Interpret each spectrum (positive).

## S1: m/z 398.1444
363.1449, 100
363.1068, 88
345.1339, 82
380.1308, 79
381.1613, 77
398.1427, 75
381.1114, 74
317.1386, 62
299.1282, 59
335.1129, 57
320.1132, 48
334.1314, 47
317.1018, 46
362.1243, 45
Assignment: Tentative composition C18H24NO9+. tR 238 s.

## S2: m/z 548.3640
89.0598, 100 = C4H9O2+
133.0860, 86 = C6H13O3+
177.1120, 24 = C8H17O4+
503.3075, 18 = C22H47O12+ (C2H7N lost)
149.0594, 15 = C9H9O2+
83.0492, 12 = C5H7O+
95.0491, 11 = C6H7O+
137.0600, 11 = C8H9O2+
167.0700, 10 = C9H11O3+
123.0802, 10 = C8H11O+
151.0764, 10 = C9H11O2+
449.1451, 10
141.0548, 10 = C7H9O3+
205.0851, 10 = C12H13O3+
Assignment: Likely formula C24H50O12 ([M+NH4]+, ion C24H54NO12+). Likely class: Organooxygen compounds. A better scan would help confirm this. (p = 0.88). tR 258 s.
Chance of each structure for C24H50O12 [M+NH4]+: CCOCCOCCOCCOCCOCCOCCOCCOCCOCCOCCOCCO (in silico) 0.12; other 0.88

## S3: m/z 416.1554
117.0546, 100 = C5H9O3+
89.0598, 32 = C4H9O2+
133.0859, 24 = C6H13O3+
161.0810, 11 = C7H13O4+
399.2220, 9
177.1121, 8 = C8H17O4+
381.1175, 5 = C18H21O9+ (H2O + NH3 lost)
381.1560, 4
363.1448, 4
87.0442, 4
363.1065, 3
Assignment: Likely formula C18H22O10 ([M+NH4]+, ion C18H26NO10+). (p = 0.86). tR 263 s.

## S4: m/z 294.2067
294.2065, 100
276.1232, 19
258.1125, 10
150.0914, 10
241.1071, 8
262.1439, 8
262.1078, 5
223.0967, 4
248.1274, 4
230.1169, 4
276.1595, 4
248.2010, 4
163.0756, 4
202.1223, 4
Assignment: The ion is C17H28NO3+. A better scan would help confirm this. tR 267 s.

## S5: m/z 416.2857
89.0598, 100 = C4H9O2+
133.0860, 60 = C6H13O3+
283.1753, 31 = C12H27O7+
85.0286, 21 = C4H5O2+
177.1123, 20 = C8H17O4+
204.0408, 13
203.0373, 13
186.0302, 12
185.0269, 11
381.1159, 11
399.2590, 10 = C18H39O9+ (NH3 lost)
341.2177, 10 = C15H33O8+ (C3H9NO lost)
381.1541, 9
91.0213, 9
Assignment: Tentative composition C18H42NO9+. (p = 0.57). tR 270 s.

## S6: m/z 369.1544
351.1458, 100
305.1387, 93 = C17H21O5+ (CH2O2 + H2O lost)
369.1558, 88 = C18H25O8+ precursor
333.1338, 86 = C18H21O6+ (2 H2O lost)
319.1268, 76
287.1279, 71 = C17H19O4+ (CH6O4 lost)
245.1172, 62 = C15H17O3+
337.1372, 57
231.1012, 56 = C14H15O3+
273.1128, 55 = C16H17O4+ (C2H8O4 lost)
352.1422, 55
334.1330, 53
259.1332, 52 = C16H19O3+
189.0911, 51 = C12H13O2+
Assignment: Likely formula C18H24O8 ([M+H]+, ion C18H25O8+). (p = 0.87). tR 278 s.

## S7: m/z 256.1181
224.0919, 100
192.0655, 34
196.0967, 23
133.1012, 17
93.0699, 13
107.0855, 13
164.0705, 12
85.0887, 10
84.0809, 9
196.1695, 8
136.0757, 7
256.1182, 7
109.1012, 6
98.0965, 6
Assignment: Reads as calcium adduct ion (CaC9H23NO3Na+). (p = 0.58). tR 284 s.

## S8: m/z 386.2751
89.0598, 100 = C4H9O2+
210.1489, 95 = C12H20NO2+
195.1228, 53 = C8H19O5+
117.0910, 43 = C6H13O2+
133.0860, 41 = C6H13O3+
369.2444, 31
182.1539, 29 = C11H20NO+
351.1440, 28
177.1122, 27 = C8H17O4+
100.1121, 21
333.1334, 18
253.1649, 18 = C11H25O6+
242.1752, 17
337.2120, 17
Assignment: The ion is C17H40NO8+. A better scan would help confirm this. (p = 0.93). tR 286 s.

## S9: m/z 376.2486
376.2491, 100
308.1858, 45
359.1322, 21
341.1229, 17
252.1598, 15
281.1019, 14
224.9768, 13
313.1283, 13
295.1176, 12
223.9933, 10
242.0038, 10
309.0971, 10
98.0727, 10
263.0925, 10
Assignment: Tentative composition C22H34NO4+. tR 297 s.

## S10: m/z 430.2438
216.1232, 100 = C10H18NO4+
430.2445, 31 = C21H36NO8+ precursor
159.0653, 26 = C7H11O4+ (*CCOC(=O)CCC(=O)OC)
123.1168, 23 = C9H15+
115.0390, 11 = C5H7O3+ (*C(=O)CCC(=O)OC)
89.0598, 10 = C4H9O2+ (*CCC(=O)OC)
133.0859, 8 = C6H13O3+
81.0701, 8 = C6H9+
102.0914, 7 = C5H12NO+
84.0809, 6 = C5H10N+ tetrahydropyridinium (piperidine type)
99.0441, 6 = C5H7O2+
176.0918, 4
242.1390, 4
239.1489, 4
Assignment: Likely COC(=O)CCC(=O)OCCN1C(C)(C)CC(OC(=O)CCC(=O)OC)CC1(C)C (C21H35NO8, [M+H]+). Likely class: Carboxylic acids and derivatives. (p = 0.76). tR 299 s.
Chance of each structure for C21H35NO8 [M+H]+: COC(=O)CCC(=O)OCCN1C(C)(C)CC(OC(=O)CCC(=O)OC)CC1(C)C 0.76; other 0.24

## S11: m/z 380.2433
380.2445, 100 = C21H34NO5+ precursor
89.0598, 23
133.0860, 12
180.1385, 8 = C11H18NO+
363.1433, 7
186.1128, 7 = C9H16NO3+
154.0863, 7 = C8H12NO2+
182.0577, 6 = C9H10O4+•
362.1627, 5
345.1347, 5
90.0631, 4
102.0677, 3
317.1394, 3
177.1126, 3
Assignment: Likely formula C21H33NO5 ([M+H]+, ion C21H34NO5+). (p = 0.71). tR 299 s.

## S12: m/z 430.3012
216.1233, 100 = C10H18NO4+
159.0653, 26 = C7H11O4+
123.1168, 23 = C9H15+
89.0598, 13 = C4H9O2+
115.0390, 11 = C5H7O3+
133.0860, 10 = C6H13O3+
102.0914, 8
81.0701, 7 = C6H9+
99.0441, 6 = C5H7O2+
84.0809, 6
239.1490, 4 = C10H23O6+
242.1391, 4
176.0919, 4
395.1339, 3
Assignment: The ion is C19H44NO9+. Likely class: Organooxygen compounds. A better scan would help confirm this. (p = 0.95). tR 299 s.

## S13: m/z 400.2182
117.0547, 100 = C5H9O3+
365.1663, 19
347.1550, 13
365.1274, 11
319.1589, 10
337.1335, 10
161.0815, 10 = C7H13O4+
319.1220, 8
305.1427, 7
301.1479, 7
305.1061, 7
383.1790, 7
383.1407, 7
287.1321, 6
Assignment: [M+NH4]+ of C16H30O10; a weak lead is COC(=O)COCCOCCOCCOCCOCCOCC(=O)OC or something close to it. Likely class: Carboxylic acids and derivatives. (p = 0.51). tR 304 s.
Chance of each structure for C16H30O10 [M+NH4]+: COC(=O)COCCOCCOCCOCCOCCOCC(=O)OC 0.07; O=C(O)CCOCCOCCOCCOCCOCCOCCC(=O)O 0.07; other 0.86

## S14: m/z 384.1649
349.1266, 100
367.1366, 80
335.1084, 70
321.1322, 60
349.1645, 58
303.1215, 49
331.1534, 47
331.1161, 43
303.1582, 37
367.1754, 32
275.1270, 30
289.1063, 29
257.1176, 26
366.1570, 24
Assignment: Tentative composition C18H26NO8+. This ion alone may not settle the call. tR 305 s.

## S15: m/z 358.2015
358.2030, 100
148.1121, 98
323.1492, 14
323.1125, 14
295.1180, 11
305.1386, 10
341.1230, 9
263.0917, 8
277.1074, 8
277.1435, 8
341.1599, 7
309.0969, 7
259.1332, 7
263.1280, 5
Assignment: Fragments with one fitting formula: 148.1121 C10H14N+. Candidate ion formulas, none certain: C21H28NO4+ (43% of fragment height). tR 311 s.

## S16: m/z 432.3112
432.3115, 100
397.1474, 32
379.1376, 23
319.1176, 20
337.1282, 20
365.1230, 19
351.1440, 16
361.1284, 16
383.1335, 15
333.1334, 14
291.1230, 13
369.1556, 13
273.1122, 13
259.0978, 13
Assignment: Not annotated. tR 320 s.

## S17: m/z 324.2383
115.0755, 100 = C6H11O2+
117.0911, 19 = C6H13O2+
97.0649, 19 = C6H9O+
307.1550, 9
289.1441, 8
292.1190, 7
306.1359, 6
173.1174, 6 = C9H17O3+
307.1186, 4
243.1384, 4
306.1719, 4
175.1334, 4
264.1247, 4
246.1125, 3
Assignment: Tentative composition C15H34NO6+. The call may need more than this one scan. (p = 0.69). tR 333 s.

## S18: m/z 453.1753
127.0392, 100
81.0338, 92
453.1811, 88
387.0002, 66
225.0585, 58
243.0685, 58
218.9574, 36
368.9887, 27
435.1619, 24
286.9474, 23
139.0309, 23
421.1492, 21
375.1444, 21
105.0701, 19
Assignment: Precursor loses CH4O to 421.1492. Fragments with one fitting formula: 127.0392 C6H7O3+, 105.0701 C8H9+, 81.0338 C5H5O+. tR 340 s.

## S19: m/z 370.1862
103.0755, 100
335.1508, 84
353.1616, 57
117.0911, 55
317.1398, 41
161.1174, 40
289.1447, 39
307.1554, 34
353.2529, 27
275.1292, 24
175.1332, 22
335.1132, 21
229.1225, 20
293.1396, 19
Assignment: Likely formula C18H24O7 ([M+NH4]+, ion C18H28NO7+). tR 343 s.

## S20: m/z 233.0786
233.0785, 100 = C11H14NaO4+ precursor
151.0756, 15 = C9H11O2+ (C2H3NaO2 lost)
173.0962, 6
123.0806, 6 = C8H11O+
187.1118, 6
145.1012, 5
119.0857, 4 = C9H11+
159.1171, 4
205.0434, 4
215.1058, 4
105.0700, 3 = C8H9+
159.0808, 3 = C11H11O+ (H3NaO3 lost)
131.0856, 3 = C10H11+
205.1219, 3
Assignment: Likely formula C11H14O4 ([M+Na]+, ion C11H14NaO4+). (p = 0.77). tR 345 s.

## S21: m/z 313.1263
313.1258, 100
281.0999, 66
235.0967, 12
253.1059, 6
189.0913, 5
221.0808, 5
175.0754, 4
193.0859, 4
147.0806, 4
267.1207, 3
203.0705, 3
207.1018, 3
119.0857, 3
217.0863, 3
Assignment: Precursor loses CH4O to 281.0999. Candidate ion formulas, none certain: C13H22NaO7+ (80% of fragment height); C19H21O2S+ (55% of fragment height). tR 353 s.

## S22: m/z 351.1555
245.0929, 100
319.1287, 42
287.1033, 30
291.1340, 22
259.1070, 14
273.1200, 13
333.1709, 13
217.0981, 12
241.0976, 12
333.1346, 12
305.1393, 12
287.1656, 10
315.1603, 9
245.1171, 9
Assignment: Precursor loses CH4O to 319.1287, C2H4O2 to 291.1340. Candidate ion formulas, none certain: C17H23N2O6+ (51% of fragment height). tR 368 s.

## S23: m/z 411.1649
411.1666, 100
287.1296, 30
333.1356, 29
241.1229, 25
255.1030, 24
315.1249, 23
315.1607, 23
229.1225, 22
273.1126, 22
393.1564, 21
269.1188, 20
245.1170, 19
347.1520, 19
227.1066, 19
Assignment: Tentative composition C20H27O9+. tR 370 s.

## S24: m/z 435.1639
435.1631, 100 = C20H28NaO9+ precursor
417.1986, 12
403.1386, 10
371.1881, 10
311.1644, 9
417.1422, 8
399.1802, 7
119.0858, 7 = C9H11+
389.1552, 7
353.1750, 7
283.1323, 7 = C18H19O3+
109.0648, 6 = C7H9O+
311.1280, 6 = C19H19O4+
297.1482, 6 = C19H21O3+
Assignment: Tentative composition C20H28NaO9+. This ion alone may not settle the call. (p = 0.75). tR 378 s.

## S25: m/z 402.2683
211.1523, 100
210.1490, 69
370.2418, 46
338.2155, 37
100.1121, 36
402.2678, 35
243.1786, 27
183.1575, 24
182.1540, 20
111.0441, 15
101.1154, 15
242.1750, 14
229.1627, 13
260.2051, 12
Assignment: Precursor loses CH4O to 370.2418. Fragments with one fitting formula: 111.0441 C6H7O2+, 100.1121 C6H14N+. Candidate ion formulas, none certain: C21H40NO4S+ (77% of fragment height). tR 380 s.

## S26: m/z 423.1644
423.1623, 100 = C21H27O9+ precursor
175.0077, 71 = C2H7O9+
81.0337, 62 = C5H5O+
141.0546, 48 = C7H9O3+
139.0308, 31
405.1450, 16
327.1599, 15 = C20H23O4+ (CH4O5 lost)
405.1988, 14
299.1279, 13 = C18H19O4+
345.1706, 12 = C20H25O5+ (CH2O4 lost)
153.0548, 12 = C8H9O3+
267.1383, 12 = C18H19O2+
313.1439, 12 = C19H21O4+
109.0648, 12 = C7H9O+
Assignment: Likely formula C21H26O9 ([M+H]+, ion C21H27O9+). (p = 0.88). tR 382 s.

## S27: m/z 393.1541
393.1525, 100 = C20H25O8+ precursor
375.1814, 14
329.1756, 13
375.1425, 12
361.1248, 12
269.1176, 11 = C17H17O3+
357.1702, 10
315.1595, 10 = C19H23O4+ (CH2O4 lost)
329.1386, 10 = C19H21O5+ (CH2O2 + H2O lost)
297.1486, 9 = C19H21O3+ (CH4O5 lost)
315.1228, 9 = C18H19O5+ (C2H6O3 lost)
301.1438, 9 = C18H21O4+ (C2H4O4 lost)
311.1638, 9
173.0961, 8 = C12H13O+
Assignment: Tentative composition C20H25O8+. (p = 0.81). tR 386 s.

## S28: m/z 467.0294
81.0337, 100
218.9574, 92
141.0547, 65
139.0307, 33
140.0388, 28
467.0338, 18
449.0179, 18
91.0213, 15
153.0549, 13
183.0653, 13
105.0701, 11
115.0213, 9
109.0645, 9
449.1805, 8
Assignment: Precursor loses H2O to 449.0179. Fragments with one fitting formula: 153.0549 C8H9O3+, 141.0547 C7H9O3+, 109.0645 C7H9O+, 105.0701 C8H9+, 81.0337 C5H5O+. tR 391 s.

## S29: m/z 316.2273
316.2274, 100 = C20H30NO2+ precursor
217.1827, 19 = C15H23N+•
202.1590, 17 = C14H20N+
216.1751, 4 = C15H22N+
281.1384, 4
221.1172, 3
267.1229, 3
176.1436, 3 = C12H18N+
253.1433, 3
299.1490, 2
249.1124, 2
214.1588, 2 = C15H20N+
235.1329, 2
239.1282, 2
Assignment: Likely formula C20H29NO2 ([M+H]+, ion C20H30NO2+). (p = 0.84). tR 406 s.

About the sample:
Source given for the study: environmental samples
MS platform: Q Exactive
Sample: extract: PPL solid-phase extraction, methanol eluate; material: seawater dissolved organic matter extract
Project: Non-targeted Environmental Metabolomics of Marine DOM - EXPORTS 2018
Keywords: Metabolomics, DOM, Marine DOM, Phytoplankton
